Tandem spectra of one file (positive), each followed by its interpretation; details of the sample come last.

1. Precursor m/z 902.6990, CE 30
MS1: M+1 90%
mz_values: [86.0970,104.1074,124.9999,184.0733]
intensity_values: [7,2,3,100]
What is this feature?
Ion C54H97NO7P+, likely [M+H]+ of C54H96NO7P; structure open. RT 1412 s.
Peaks:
184.0733 C5H15NO4P+
86.0970 C5H12N+

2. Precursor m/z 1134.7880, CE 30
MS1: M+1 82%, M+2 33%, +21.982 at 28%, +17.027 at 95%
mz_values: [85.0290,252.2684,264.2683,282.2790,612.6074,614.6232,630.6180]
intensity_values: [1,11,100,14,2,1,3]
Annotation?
Tentatively iGb3Cer d18:1/24:1, CCCCCCCCC=CCCCCCCCCCCCCCC(=O)NC(COC1OC(CO)C(OC2OC(CO)C(O)C(OC3OC(CO)C(O)C(O)C3O)C2O)C(O)C1O)C(O)C=CCCCCCCCCCCCCC or a related isomer (C60H111NO18, [M+H]+). RT 1390 s.
Peaks:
282.2790 C18H36NO+
264.2683 C18H34N+
252.2684 C17H34N+
Ranked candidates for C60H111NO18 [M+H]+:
iGb3Cer d18:1/24:1, CCCCCCCCC=CCCCCCCCCCCCCCC(=O)NC(COC1OC(CO)C(OC2OC(CO)C(O)C(OC3OC(CO)C(O)C(O)C3O)C2O)C(O)C1O)C(O)C=CCCCCCCCCCCCCC 0.17
CCCCCCCCC=CCCCCCCCCCCCCCC(=O)NC(COC1OC(CO)C(OC2OC(CO)C(OC3OC(CO)C(O)C(O)C3O)C(O)C2O)C(O)C1O)C(O)C=CCCCCCCCCCCCCC 0.17
other 0.66

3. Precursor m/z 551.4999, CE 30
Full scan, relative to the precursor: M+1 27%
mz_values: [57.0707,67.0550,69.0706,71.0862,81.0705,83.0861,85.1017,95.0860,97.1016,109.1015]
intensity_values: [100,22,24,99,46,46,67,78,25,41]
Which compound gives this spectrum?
Ion formula probably C35H67O4+. RT 1377 s.
Peaks:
109.1015 C8H13+
97.1016 C7H13+
95.0860 C7H11+
85.1017 C6H13+
83.0861 C6H11+
81.0705 C6H9+
71.0862 C5H11+
69.0706 C5H9+
67.0550 C5H7+
57.0707 C4H9+

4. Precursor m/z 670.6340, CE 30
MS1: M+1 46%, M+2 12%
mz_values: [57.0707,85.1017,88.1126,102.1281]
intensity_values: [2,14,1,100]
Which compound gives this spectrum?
Ion formula probably C41H84NO5+. RT 1379 s.
Peaks:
85.1017 C6H13+

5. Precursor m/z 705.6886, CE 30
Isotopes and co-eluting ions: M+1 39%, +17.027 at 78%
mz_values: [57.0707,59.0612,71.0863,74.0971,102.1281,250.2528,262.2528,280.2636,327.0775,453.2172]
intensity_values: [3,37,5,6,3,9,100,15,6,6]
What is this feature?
Low-mass fragments fit 74.0971 C4H12N+, 71.0863 C5H11+, 59.0612 C2H7N2+. Candidate ion formulas, none certain: C45H89N2O3+ (score 0.42, explains 79%). RT 1395 s.

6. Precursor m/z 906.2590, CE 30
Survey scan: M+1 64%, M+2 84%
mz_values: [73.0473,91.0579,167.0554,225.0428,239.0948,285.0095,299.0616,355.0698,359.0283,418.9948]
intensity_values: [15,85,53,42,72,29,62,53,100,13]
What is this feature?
Reads as siloxane background ion. RT 1393 s.

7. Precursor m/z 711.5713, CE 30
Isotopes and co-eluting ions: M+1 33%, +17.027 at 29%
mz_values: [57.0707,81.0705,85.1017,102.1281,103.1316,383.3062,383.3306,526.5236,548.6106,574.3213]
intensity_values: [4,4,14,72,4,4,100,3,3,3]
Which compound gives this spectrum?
Low-mass fragments fit 102.1281 C6H16N+, 85.1017 C6H13+. RT 1396 s.

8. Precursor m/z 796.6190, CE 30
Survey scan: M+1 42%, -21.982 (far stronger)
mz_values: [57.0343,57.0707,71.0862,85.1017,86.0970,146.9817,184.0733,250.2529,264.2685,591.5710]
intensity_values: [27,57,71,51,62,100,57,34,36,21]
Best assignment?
Likely the lipid PC O-36:1 (C44H88NO7P, [M+Na]+). Another ion of the same compound would help confirm this. RT 1376 s.
Peaks:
264.2685 C18H34N+
250.2529 C17H32N+
146.9817 C2H5NaO4P+
86.0970 C5H12N+
85.1017 C6H13+
71.0862 C5H11+
57.0707 C4H9+
57.0343 C3H5O+

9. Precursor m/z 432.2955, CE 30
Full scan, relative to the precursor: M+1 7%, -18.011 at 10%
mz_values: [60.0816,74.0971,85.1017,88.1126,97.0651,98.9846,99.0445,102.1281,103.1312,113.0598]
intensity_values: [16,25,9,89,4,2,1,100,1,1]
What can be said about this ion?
Ion formula probably C22H42NO7+. RT 1376 s.
Peaks:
85.1017 C6H13+

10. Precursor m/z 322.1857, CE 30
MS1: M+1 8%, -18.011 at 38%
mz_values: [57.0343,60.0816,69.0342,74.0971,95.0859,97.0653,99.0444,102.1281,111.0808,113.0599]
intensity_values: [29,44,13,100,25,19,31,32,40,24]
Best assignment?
Ion formula probably C14H28NO7+. RT 1387 s.
Peaks:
113.0599 C6H9O2+
111.0808 C7H11O+
99.0444 C5H7O2+
97.0653 C6H9O+
95.0859 C7H11+
69.0342 C4H5O+
57.0343 C3H5O+

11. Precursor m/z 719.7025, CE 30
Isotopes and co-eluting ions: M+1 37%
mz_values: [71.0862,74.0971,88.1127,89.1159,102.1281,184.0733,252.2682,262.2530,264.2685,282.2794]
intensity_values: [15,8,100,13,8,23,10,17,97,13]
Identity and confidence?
Candidate ion formulas, none certain: C46H91N2O3+ (score 0.78, explains 70%). Top candidate: [M+H]+ of C46H90N2O3. Under C46H91N2O3+: peaks explained: 282.2794 C18H36NO+, 264.2685 C18H34N+, 262.2530 C18H32N+, 252.2682 C17H34N+, 102.1281 C6H16N+, 88.1127 C5H14N+, 74.0971 C4H12N+, 71.0862 C5H11+. RT 1405 s.

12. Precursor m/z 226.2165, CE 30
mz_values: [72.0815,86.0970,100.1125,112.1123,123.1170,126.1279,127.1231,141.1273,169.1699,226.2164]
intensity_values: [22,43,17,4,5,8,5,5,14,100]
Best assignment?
Ion C14H28NO+, likely [M+H]+ of C14H27NO; structure open. RT 1395 s.
Peaks:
226.2164 C14H28NO+ precursor
141.1273 C9H17O+ (C5H11N lost)
126.1279 C8H16N+
123.1170 C9H15+
112.1123 C7H14N+
100.1125 C6H14N+
86.0970 C5H12N+
72.0815 C4H10N+

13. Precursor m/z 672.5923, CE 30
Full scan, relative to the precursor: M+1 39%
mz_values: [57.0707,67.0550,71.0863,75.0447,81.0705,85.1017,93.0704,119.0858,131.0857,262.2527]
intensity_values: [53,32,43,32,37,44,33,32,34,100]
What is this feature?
Ion formula probably C43H78NO4+. This spectrum alone may not be enough to confirm it. RT 1402 s.
Peaks:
262.2527 C18H32N+
131.0857 C10H11+
119.0858 C9H11+
93.0704 C7H9+
85.1017 C6H13+
81.0705 C6H9+
75.0447 C3H7O2+
71.0863 C5H11+
67.0550 C5H7+
57.0707 C4H9+

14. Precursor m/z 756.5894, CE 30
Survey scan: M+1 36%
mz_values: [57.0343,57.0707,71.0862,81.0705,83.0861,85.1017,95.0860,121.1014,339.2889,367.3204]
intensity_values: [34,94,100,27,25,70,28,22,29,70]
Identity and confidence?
Likely the lipid PE O-38:3 (C43H82NO7P, [M+H]+). RT 1373 s.
Peaks:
367.3204 C23H43O3+
339.2889 C21H39O3+
121.1014 C9H13+
95.0860 C7H11+
85.1017 C6H13+
83.0861 C6H11+
81.0705 C6H9+
71.0862 C5H11+
57.0707 C4H9+
57.0343 C3H5O+

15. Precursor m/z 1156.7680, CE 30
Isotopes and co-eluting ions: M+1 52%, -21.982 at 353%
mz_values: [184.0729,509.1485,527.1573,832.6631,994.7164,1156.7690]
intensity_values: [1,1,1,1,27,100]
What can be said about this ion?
Tentatively iGb3Cer d18:1/24:1, CCCCCCCCC=CCCCCCCCCCCCCCC(=O)NC(COC1OC(CO)C(OC2OC(CO)C(O)C(OC3OC(CO)C(O)C(O)C3O)C2O)C(O)C1O)C(O)C=CCCCCCCCCCCCCC or a related isomer (C60H111NO18, [M+Na]+). RT 1390 s.
Peaks:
1156.7690 C60H111NNaO18+ precursor
994.7164 C54H101NNaO13+

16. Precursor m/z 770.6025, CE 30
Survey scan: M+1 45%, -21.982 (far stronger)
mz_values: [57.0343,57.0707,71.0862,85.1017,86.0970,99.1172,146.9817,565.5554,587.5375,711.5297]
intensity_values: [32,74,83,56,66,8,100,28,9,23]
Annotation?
Ion C42H86NNaO7P+, likely [M+Na]+ of C42H86NO7P; structure open. RT 1386 s.
Peaks:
711.5297 C39H77NaO7P+ (C3H9N lost)
565.5554 C37H73O3+
146.9817 C2H5NaO4P+
99.1172 C7H15+
86.0970 C5H12N+
85.1017 C6H13+
71.0862 C5H11+
57.0707 C4H9+
57.0343 C3H5O+

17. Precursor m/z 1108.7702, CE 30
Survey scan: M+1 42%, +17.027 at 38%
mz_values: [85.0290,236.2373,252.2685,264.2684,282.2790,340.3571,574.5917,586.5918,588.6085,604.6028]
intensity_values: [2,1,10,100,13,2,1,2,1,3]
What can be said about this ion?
Tentatively CCCCCCCCCCCCCC=CC(O)C(COC1OC(COC2OC(CO)C(OC3OC(CO)C(O)C(O)C3O)C(O)C2O)C(O)C(O)C1O)NC(=O)CCCCCCCCCCCCCCCCCCCCC or a related isomer (C58H109NO18, [M+H]+). RT 1419 s.
Peaks:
282.2790 C18H36NO+
264.2684 C18H34N+
252.2685 C17H34N+
Ranked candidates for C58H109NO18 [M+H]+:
CCCCCCCCCCCCCC=CC(O)C(COC1OC(CO)C(OC2OC(CO)C(OC3OC(CO)C(O)C(O)C3O)C(O)C2O)C(O)C1O)NC(=O)CCCCCCCCCCCCCCCCCCCCC 0.23
iGb3Cer d18:1/22:0, CCCCCCCCCCCCCC=CC(O)C(COC1OC(CO)C(OC2OC(CO)C(O)C(OC3OC(CO)C(O)C(O)C3O)C2O)C(O)C1O)NC(=O)CCCCCCCCCCCCCCCCCCCCC 0.11
CCCCCCCCCCCCCC=CC(O)C(COC1OC(COC2OC(CO)C(OC3OC(CO)C(O)C(O)C3O)C(O)C2O)C(O)C(O)C1O)NC(=O)CCCCCCCCCCCCCCCCCCCCC 0.04
other 0.62

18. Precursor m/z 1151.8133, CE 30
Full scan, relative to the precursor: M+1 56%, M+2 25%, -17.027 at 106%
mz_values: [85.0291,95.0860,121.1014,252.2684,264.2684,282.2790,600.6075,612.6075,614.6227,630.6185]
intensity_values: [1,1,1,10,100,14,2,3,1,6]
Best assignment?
Tentatively iGb3Cer d18:1/24:1, CCCCCCCCC=CCCCCCCCCCCCCCC(=O)NC(COC1OC(CO)C(OC2OC(CO)C(O)C(OC3OC(CO)C(O)C(O)C3O)C2O)C(O)C1O)C(O)C=CCCCCCCCCCCCCC or a related isomer (C60H111NO18, [M+NH4]+). RT 1390 s.
Peaks:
282.2790 C18H36NO+
264.2684 C18H34N+
252.2684 C17H34N+
Ranked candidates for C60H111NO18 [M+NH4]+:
iGb3Cer d18:1/24:1, CCCCCCCCC=CCCCCCCCCCCCCCC(=O)NC(COC1OC(CO)C(OC2OC(CO)C(O)C(OC3OC(CO)C(O)C(O)C3O)C2O)C(O)C1O)C(O)C=CCCCCCCCCCCCCC 0.17
CCCCCCCCCCC=CCCCCCCCCCCCC(=O)NC(COC1OC(CO)C(OC2OC(CO)C(OC3OC(CO)C(O)C(O)C3O)C(O)C2O)C(O)C1O)C(O)C=CCCCCCCCCCCCCC 0.15
other 0.68

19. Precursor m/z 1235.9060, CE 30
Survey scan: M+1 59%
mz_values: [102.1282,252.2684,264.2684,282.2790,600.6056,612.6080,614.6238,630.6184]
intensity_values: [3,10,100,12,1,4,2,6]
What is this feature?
Ion formula probably C66H127N2O18+. RT 1393 s.
Peaks:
282.2790 C18H36NO+
264.2684 C18H34N+
252.2684 C17H34N+

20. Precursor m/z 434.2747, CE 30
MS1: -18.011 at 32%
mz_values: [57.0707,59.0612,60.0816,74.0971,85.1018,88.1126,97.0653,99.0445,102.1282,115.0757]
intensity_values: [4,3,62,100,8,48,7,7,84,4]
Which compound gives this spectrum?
Candidate ion formulas, none certain: C21H40NO8+ (score 0.86, explains 91%). Under C21H40NO8+: main product ions: 99.0445 C5H7O2+, 97.0653 C6H9O+, 85.1018 C6H13+. RT 1408 s.

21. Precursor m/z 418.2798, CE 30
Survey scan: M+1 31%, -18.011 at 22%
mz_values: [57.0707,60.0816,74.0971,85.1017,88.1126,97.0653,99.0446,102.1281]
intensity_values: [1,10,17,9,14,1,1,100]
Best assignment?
Ion formula probably C21H40NO7+. This spectrum alone may not be enough to confirm it. RT 1402 s.
Peaks:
85.1017 C6H13+

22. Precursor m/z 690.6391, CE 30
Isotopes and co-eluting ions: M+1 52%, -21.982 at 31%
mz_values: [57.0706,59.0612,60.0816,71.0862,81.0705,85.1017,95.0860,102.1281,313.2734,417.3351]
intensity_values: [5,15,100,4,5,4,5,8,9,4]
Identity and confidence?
Low-mass fragments fit 102.1281 C6H16N+, 95.0860 C7H11+, 60.0816 C3H10N+, 59.0612 C2H7N2+. RT 1405 s.

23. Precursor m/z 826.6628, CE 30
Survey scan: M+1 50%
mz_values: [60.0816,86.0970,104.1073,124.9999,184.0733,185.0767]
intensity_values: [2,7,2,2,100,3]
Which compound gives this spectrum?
Ion C48H93NO7P+, likely [M+H]+ of C48H92NO7P; structure open. RT 1380 s.
Peaks:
184.0733 C5H15NO4P+
86.0970 C5H12N+

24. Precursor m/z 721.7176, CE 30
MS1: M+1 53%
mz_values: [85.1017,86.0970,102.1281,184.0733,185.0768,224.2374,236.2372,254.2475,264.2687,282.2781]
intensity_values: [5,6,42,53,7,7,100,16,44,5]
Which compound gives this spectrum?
Low-mass fragments fit 102.1281 C6H16N+, 86.0970 C5H12N+, 85.1017 C6H13+. RT 1393 s.

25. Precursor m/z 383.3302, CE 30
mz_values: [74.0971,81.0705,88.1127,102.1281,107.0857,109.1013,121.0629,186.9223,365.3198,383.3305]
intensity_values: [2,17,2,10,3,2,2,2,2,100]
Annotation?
Mass differences fit H2O to 365.3198. Low-mass fragments fit 109.1013 C8H13+, 107.0857 C8H11+, 102.1281 C6H16N+, 88.1127 C5H14N+, 81.0705 C6H9+, 74.0971 C4H12N+. RT 1401 s.

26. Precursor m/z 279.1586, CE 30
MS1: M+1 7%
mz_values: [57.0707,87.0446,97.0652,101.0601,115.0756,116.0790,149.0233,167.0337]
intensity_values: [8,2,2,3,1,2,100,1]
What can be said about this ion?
Ion C16H23O4+, likely [M+H]+ of C16H22O4; structure open. RT 1406 s.
Peaks:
149.0233 C8H5O3+
57.0707 C4H9+
Ranked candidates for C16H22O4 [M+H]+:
Dibutyl phthalate, CCCCOC(=O)c1ccccc1C(=O)OCCCC 0.30
Diisobutyl phthalate, CC(C)COC(=O)c1ccccc1C(=O)OCC(C)C 0.11
other 0.59

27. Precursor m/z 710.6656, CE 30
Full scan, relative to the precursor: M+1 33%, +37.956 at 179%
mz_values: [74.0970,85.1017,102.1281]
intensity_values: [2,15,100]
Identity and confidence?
Ion formula probably C44H88NO5+. RT 1409 s.
Peaks:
85.1017 C6H13+

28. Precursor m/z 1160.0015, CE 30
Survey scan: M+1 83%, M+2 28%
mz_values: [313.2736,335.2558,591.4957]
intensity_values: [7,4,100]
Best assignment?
Ion formula C70H136NaO10+; adduct and structure open. Another ion of the same compound would help confirm this. Some main peaks are unassigned, so the spectrum may be mixed. RT 1373 s.

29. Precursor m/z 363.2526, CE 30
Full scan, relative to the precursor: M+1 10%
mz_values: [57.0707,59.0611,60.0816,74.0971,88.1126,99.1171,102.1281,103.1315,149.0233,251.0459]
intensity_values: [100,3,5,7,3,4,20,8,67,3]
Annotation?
Tentatively Diheptyl phthalate, CCCCCCCOC(=O)c1ccccc1C(=O)OCCCCCCC or a related isomer (C22H34O4, [M+H]+). Likely class: Benzene and substituted derivatives. RT 1380 s.
Peaks:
149.0233 C8H5O3+
57.0707 C4H9+
Ranked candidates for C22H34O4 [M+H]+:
Diisoheptyl phthalate, CC(C)CCCCOC(=O)c1ccccc1C(=O)OCCCCC(C)C 0.30
Diheptyl phthalate, CCCCCCCOC(=O)c1ccccc1C(=O)OCCCCCCC 0.13
bis(4,4-dimethylpentyl) benzene-1,2-dicarboxylate, CC(C)(C)CCCOC(=O)c1ccccc1C(=O)OCCCC(C)(C)C 0.08
bis(2-ethylpentyl) benzene-1,2-dicarboxylate, CCCC(CC)COC(=O)c1ccccc1C(=O)OCC(CC)CCC 0.05
bis(4-methylhexyl) benzene-1,2-dicarboxylate, CCC(C)CCCOC(=O)c1ccccc1C(=O)OCCCC(C)CC 0.05
other 0.39

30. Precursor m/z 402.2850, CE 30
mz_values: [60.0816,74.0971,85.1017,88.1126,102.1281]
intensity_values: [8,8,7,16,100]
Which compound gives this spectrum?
Ion formula probably C21H40NO6+. RT 1411 s.
Peaks:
102.1281 C6H16N+
88.1126 C5H14N+
85.1017 C6H13+
74.0971 C4H12N+
60.0816 C3H10N+

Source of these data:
Organism or sample type: Homo sapiens
Acquired on: Thermo Q Exactive Orbitrap
Study design: Untargeted lipidomics of MiaPaCa-2 pancreatic cancer cells compared between control and cystine limitation stress adapted (CLSA) cells. The study asks how chronic cystine limitation reprograms lipid metabolism.
This injection: material: pancreatic cancer cells; extract: methanol/MTBE/water lipid extraction (upper MTBE phase); strain: MiaPaCa-2; chromatography: Reversed phase; Cadenza CD-C18 HPLC column (3.0 μm) 2.0 mm i.d. x 150 mm length (Imtakt, CD025)
Project: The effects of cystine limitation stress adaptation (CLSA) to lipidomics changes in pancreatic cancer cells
